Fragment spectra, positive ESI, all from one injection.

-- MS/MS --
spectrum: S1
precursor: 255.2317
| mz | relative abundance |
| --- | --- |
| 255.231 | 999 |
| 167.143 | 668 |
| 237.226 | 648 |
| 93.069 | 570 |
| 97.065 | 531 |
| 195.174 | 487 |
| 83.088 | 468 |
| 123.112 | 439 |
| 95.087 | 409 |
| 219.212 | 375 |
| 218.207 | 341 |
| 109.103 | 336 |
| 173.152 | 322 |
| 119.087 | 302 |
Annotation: Composition C16H31O2+; not identified further. Eluted at 343 s.

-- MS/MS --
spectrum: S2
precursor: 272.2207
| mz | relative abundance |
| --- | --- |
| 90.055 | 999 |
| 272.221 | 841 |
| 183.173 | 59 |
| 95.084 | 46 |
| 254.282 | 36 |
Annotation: Likely 2-(dodecanoylamino)propanoic acid, CCCCCCCCCCCC(=O)NC(C)C(=O)O or a close isomer (C15H29NO3, [M+H]+). Likely class: Carboxylic acids and derivatives. Confidence 0.80. Eluted at 344 s.
Peaks: 272.221 C15H30NO3+ (precursor); 183.173 C12H23O+ loss of C3H7NO2; 90.055 C3H8NO2+
Possible structures for C15H29NO3 [M+H]+ (probability): 2-(dodecanoylamino)propanoic acid, CCCCCCCCCCCC(=O)NC(C)C(=O)O, p=40%; N-Dodecanoyl-N-methylglycine, CCCCCCCCCCCC(=O)N(C)CC(=O)O, p=17%; something else, p=43%

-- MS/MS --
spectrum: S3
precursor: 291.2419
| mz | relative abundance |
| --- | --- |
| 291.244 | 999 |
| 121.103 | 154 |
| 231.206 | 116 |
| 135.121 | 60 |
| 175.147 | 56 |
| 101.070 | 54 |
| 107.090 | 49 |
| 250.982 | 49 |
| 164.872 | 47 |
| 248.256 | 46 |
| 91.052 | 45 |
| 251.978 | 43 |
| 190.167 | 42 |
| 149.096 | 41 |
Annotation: Composition C18H31N2O+; not identified further. This scan alone may not settle the call. Eluted at 344 s.

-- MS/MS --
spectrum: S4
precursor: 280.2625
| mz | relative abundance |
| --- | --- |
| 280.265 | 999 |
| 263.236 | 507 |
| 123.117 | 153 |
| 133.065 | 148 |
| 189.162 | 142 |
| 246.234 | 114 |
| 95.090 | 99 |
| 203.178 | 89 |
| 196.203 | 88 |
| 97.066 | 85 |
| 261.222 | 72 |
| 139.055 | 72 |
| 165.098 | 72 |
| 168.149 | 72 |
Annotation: Ion formula probably C18H34NO+. Eluted at 344 s.

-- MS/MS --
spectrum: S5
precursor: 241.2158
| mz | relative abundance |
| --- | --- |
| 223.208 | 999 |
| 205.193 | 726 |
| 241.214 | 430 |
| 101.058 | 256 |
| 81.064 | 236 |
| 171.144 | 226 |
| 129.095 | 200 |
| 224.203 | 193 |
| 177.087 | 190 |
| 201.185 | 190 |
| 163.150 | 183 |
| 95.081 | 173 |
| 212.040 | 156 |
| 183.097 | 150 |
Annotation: C15H29O2+; most likely C15H28O2 as [M+H]+. No structure assigned. Eluted at 344 s.

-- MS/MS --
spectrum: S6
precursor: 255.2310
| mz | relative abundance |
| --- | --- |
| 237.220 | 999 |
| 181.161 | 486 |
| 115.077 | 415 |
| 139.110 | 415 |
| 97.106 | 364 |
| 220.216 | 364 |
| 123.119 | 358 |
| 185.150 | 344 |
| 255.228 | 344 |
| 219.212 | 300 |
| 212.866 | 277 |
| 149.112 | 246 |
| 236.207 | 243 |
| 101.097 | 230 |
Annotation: Composition C16H31O2+; not identified further. Much of the strong signal is not assigned to this ion. Eluted at 344 s.

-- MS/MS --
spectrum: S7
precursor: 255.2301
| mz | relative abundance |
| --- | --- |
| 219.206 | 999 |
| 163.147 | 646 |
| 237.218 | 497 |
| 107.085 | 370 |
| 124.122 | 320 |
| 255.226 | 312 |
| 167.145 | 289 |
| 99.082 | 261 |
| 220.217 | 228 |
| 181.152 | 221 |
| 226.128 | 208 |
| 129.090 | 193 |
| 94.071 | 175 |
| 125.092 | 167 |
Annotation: C16H31O2+; most likely C16H30O2 as [M+H]+. No structure assigned. Eluted at 345 s.

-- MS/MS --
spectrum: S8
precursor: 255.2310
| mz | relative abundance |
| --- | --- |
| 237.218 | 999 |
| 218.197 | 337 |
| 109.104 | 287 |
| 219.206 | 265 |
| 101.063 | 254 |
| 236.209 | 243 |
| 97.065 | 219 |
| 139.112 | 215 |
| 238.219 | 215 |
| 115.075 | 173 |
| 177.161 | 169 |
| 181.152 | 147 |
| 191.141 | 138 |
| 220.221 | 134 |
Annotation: C16H31O2+; most likely C16H30O2 as [M+H]+. No structure assigned. Eluted at 347 s.

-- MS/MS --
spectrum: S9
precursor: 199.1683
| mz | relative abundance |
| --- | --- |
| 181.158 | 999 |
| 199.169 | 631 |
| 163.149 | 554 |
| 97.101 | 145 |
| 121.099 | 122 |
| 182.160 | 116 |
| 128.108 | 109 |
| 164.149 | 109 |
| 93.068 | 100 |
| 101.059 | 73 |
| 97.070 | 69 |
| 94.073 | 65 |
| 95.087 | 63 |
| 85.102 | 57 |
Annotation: Tentatively gamma-Dodecalactone, CCCCCCCCC1CCC(=O)O1 or a related isomer (C12H22O2, [M+H]+). Likely class: Lactones. This scan alone may not settle the call. Confidence 0.68. Eluted at 350 s.
Peaks: 199.169 C12H23O2+ (precursor); 181.158 C12H21O+ loss of H2O; 163.149 C12H19+ loss of 2 H2O; 101.059 C5H9O2+ loss of C7H14; 97.101 C7H13+; 85.102 C6H13+
Possible structures for C12H22O2 [M+H]+ (probability): 5-Dodecanolide, CCCCCCCC1CCCC(=O)O1, p=30%; gamma-Dodecalactone, CCCCCCCCC1CCC(=O)O1, p=8%; 7-Hexyloxepan-2-one, CCCCCCC1CCCCC(=O)O1, p=8%; something else, p=54%

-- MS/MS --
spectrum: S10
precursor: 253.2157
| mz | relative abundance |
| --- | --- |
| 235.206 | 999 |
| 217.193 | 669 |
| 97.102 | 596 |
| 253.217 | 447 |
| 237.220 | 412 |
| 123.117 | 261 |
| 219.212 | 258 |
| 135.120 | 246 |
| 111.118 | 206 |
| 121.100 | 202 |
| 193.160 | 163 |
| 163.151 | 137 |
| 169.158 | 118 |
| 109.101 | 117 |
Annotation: C16H29O2+; most likely C16H28O2 as [M+H]+. No structure assigned. Confidence 0.71. Eluted at 350 s.
Peaks: 253.217 C16H29O2+ (precursor); 235.206 C16H27O+ loss of H2O; 217.193 C16H25+ loss of 2 H2O; 169.158 C11H21O+ loss of C5H8O; 123.117 C9H15+; 121.100 C9H13+; 111.118 C8H15+; 109.101 C8H13+
Possible structures for C16H28O2 [M+H]+ (probability): Isoambrettolide, O=C1CCCCCCCC=CCCCCCCO1, p=30%; 16-methyl-1-oxacyclohexadec-12-en-2-one, CC1CCC=CCCCCCCCCCC(=O)O1, p=23%; something else, p=47%

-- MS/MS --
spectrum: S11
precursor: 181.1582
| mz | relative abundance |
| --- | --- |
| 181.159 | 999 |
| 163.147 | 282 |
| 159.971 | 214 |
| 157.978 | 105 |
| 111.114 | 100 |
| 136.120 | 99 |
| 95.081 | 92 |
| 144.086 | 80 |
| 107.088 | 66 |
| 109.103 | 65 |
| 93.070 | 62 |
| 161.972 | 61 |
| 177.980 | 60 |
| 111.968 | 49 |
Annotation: C12H21O+; most likely C12H20O as [M+H]+. No structure assigned. Eluted at 350 s.

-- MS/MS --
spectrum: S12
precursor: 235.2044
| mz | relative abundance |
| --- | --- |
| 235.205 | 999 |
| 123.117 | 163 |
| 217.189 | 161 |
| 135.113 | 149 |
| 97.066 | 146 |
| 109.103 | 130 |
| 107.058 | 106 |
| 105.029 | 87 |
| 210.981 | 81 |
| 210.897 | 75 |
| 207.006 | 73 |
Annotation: Ion formula probably C16H27O+. Eluted at 350 s.

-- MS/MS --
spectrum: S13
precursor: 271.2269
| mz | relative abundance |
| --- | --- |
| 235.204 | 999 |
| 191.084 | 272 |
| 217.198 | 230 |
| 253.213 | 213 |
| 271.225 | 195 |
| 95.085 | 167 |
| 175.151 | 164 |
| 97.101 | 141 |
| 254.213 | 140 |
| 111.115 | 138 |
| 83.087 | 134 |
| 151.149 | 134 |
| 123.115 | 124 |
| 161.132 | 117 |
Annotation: C16H31O3+; most likely C16H30O3 as [M+H]+. No structure assigned. Confidence 0.80. Eluted at 350 s.
Peaks: 271.225 C16H31O3+ (precursor); 253.213 C16H29O2+ loss of H2O; 235.204 C16H27O+ loss of 2 H2O; 97.101 C7H13+; 95.085 C7H11+

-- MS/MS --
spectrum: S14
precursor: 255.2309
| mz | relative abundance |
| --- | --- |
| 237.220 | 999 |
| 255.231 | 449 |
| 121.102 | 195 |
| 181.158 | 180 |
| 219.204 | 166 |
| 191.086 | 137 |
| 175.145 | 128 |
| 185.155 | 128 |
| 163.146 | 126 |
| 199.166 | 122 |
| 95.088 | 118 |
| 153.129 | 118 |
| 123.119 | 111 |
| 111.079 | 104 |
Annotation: C16H31O2+; most likely C16H30O2 as [M+H]+. No structure assigned. Eluted at 351 s.

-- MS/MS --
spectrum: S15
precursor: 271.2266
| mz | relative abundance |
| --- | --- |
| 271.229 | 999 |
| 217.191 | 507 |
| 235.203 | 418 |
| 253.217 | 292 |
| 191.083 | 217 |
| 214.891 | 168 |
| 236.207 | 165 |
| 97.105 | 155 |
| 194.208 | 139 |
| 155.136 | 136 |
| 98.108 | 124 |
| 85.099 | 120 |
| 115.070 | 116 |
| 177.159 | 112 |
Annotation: Mass differences fit H2O to 253.217. Eluted at 351 s.

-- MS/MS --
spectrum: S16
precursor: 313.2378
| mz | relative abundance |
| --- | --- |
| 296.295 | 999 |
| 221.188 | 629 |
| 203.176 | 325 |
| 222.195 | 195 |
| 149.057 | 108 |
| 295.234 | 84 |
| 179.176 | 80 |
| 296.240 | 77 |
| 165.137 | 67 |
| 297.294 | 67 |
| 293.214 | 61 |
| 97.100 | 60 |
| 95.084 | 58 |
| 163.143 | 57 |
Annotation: Composition C18H33O4+; not identified further. This scan alone may not settle the call. Much of the strong signal is not assigned to this ion. Eluted at 351 s.

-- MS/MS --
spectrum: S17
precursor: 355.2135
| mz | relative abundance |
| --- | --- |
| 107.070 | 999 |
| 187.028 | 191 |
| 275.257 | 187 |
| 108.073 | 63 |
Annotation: Likely 2-(2-dodecoxyethoxy)ethyl hydrogen sulfate, CCCCCCCCCCCCOCCOCCOS(=O)(=O)O or a close isomer (C16H34O6S, [M+H]+). Likely class: Organic sulfuric acids and derivatives. Confidence 0.76. Eluted at 352 s.
Peaks: 275.257 C16H35O3+ loss of SO3; 187.028 C4H11O6S+; 107.070 C4H11O3+
Possible structures for C16H34O6S [M+H]+ (probability): 2-(2-dodecoxyethoxy)ethyl hydrogen sulfate, CCCCCCCCCCCCOCCOCCOS(=O)(=O)O, p=76%; something else, p=24%

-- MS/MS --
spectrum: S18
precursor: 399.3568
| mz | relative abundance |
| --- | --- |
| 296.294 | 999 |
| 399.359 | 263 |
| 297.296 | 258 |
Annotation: Likely pendecamaine, CCCCCCCCCCCCCCCC(=O)NCCC[N+](C)(C)CC(=O)[O-] or a close isomer (C23H46N2O3, [M+H]+). Likely class: Carboxylic acids and derivatives. Confidence 0.80. Eluted at 352 s.
Peaks: 399.359 C23H47N2O3+ (precursor); 296.294 C19H38NO+
Possible structures for C23H46N2O3 [M+H]+ (probability): pendecamaine, CCCCCCCCCCCCCCCC(=O)NCCC[N+](C)(C)CC(=O)[O-], p=80%; something else, p=20%

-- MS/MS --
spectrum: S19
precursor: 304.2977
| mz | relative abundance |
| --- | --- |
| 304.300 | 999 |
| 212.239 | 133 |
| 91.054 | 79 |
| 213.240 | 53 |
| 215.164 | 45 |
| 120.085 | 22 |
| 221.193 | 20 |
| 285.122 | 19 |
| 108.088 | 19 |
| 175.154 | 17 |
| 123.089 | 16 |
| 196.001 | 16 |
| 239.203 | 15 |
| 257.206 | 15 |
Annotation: Composition C21H38N+; not identified further. Eluted at 352 s.

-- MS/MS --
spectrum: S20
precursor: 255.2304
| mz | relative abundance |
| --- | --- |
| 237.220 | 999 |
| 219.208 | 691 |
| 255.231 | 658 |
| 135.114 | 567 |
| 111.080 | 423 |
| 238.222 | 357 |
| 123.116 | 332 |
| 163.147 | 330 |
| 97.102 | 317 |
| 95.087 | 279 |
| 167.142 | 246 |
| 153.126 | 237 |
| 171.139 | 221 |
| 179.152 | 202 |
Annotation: Composition C16H31O2+; not identified further. Eluted at 353 s.

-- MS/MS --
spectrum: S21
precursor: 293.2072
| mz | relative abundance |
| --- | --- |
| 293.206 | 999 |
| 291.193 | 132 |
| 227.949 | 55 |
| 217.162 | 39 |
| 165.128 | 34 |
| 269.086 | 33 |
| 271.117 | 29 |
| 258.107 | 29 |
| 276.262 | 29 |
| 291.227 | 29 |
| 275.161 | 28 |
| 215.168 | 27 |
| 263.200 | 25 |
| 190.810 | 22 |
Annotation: Composition C16H30NaO3+; not identified further. Another ion of the same compound would help confirm this. Eluted at 353 s.

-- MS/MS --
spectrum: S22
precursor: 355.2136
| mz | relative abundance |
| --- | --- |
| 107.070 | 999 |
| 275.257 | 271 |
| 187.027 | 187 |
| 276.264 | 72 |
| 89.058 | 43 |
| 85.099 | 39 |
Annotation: Likely 2-(2-dodecoxyethoxy)ethyl hydrogen sulfate, CCCCCCCCCCCCOCCOCCOS(=O)(=O)O or a close isomer (C16H34O6S, [M+H]+). Likely class: Organic sulfuric acids and derivatives. Confidence 0.74. Eluted at 354 s.
Peaks: 275.257 C16H35O3+ loss of SO3; 187.027 C4H11O6S+; 107.070 C4H11O3+; 89.058 C4H9O2+
Possible structures for C16H34O6S [M+H]+ (probability): 2-(2-dodecoxyethoxy)ethyl hydrogen sulfate, CCCCCCCCCCCCOCCOCCOS(=O)(=O)O, p=74%; something else, p=26%

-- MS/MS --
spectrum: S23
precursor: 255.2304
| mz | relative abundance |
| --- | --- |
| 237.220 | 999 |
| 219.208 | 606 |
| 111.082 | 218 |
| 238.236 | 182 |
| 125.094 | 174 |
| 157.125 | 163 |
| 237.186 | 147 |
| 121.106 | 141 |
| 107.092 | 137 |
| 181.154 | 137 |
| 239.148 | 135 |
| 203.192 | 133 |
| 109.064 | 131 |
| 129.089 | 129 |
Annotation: Probably FA 16:1, C16H30O2, as [M+H]+. Confidence 0.90. Eluted at 354 s.
Peaks: 237.220 C16H29O+ loss of H2O; 219.208 C16H27+ loss of 2 H2O; 125.094 C8H13O+; 109.064 C7H9O+

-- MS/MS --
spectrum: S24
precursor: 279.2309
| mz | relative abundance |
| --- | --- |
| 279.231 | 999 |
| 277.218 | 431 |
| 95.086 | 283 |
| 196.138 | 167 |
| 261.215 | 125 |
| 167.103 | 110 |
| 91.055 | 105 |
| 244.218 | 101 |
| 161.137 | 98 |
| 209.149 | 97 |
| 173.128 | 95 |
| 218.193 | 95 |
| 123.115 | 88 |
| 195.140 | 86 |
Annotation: Ion formula probably C18H31O2+. This scan alone may not settle the call. Eluted at 354 s.

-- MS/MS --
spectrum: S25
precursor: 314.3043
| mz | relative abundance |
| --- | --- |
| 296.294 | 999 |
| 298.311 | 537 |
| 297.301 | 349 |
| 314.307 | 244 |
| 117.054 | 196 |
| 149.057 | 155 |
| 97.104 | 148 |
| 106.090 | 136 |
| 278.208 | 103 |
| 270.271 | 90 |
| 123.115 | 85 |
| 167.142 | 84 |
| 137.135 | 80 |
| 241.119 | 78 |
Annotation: C19H40NO2+; most likely C19H39NO2 as [M+H]+. No structure assigned. Confidence 0.89. Eluted at 355 s.
Peaks: 314.307 C19H40NO2+ (precursor); 296.294 C19H38NO+ loss of H2O; 167.142 C11H19O+

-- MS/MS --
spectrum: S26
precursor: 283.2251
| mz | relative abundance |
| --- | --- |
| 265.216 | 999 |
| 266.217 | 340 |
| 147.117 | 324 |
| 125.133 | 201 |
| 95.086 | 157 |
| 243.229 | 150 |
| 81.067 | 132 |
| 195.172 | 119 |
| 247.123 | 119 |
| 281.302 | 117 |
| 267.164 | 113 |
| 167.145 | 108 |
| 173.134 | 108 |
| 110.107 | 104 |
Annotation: Ion formula probably C17H31O3+. Confidence 0.60. Eluted at 356 s.
Peaks: 265.216 C17H29O2+ loss of H2O; 195.172 C13H23O+ loss of C4H8O2; 147.117 C11H15+; 125.133 C9H17+; 95.086 C7H11+

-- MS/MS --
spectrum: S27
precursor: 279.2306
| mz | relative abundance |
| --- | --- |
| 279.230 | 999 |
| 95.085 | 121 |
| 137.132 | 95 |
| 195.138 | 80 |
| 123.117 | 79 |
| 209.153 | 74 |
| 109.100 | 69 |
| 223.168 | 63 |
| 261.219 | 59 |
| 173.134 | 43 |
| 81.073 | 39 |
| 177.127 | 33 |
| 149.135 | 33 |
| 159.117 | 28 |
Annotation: Composition C18H31O2+; not identified further. Likely class: Fatty Acyls. Confidence 1.00. Eluted at 356 s.
Peaks: 279.230 C18H31O2+ (precursor); 261.219 C18H29O+ loss of H2O; 223.168 C14H23O2+ loss of C4H8; 209.153 C13H21O2+ loss of C5H10; 195.138 C12H19O2+ loss of C6H12; 177.127 C12H17O+; 137.132 C10H17+; 123.117 C9H15+; 109.100 C8H13+; 95.085 C7H11+

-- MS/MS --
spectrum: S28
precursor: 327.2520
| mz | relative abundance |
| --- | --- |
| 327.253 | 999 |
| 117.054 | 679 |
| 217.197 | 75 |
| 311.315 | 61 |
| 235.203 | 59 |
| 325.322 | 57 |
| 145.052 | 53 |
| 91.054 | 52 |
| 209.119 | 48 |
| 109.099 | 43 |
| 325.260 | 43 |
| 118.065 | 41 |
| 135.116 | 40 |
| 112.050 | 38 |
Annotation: Ion formula probably C19H35O4+. Confidence 0.58. Eluted at 357 s.
Peaks: 327.253 C19H35O4+ (precursor); 135.116 C10H15+; 117.054 C5H9O3+; 109.099 C8H13+; 91.054 C7H7+

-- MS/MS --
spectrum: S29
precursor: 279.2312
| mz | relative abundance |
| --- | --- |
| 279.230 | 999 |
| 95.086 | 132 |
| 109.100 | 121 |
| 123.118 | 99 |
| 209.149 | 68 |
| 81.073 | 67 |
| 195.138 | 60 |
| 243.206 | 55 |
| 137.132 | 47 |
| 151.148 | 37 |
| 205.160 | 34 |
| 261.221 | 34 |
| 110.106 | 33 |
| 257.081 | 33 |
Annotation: Composition C18H31O2+; not identified further. This scan alone may not settle the call. Eluted at 358 s.

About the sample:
Organism: Homo sapiens
Instrument: maXis
Preparation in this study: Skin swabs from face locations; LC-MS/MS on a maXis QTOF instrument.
Material: facial skin swab
Treatment: Colgate facial cleanser
Time: day 14, 88 hours after use
Dataset: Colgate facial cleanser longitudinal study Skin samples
Tags: Facial cleanser, skin, temporal
MassIVE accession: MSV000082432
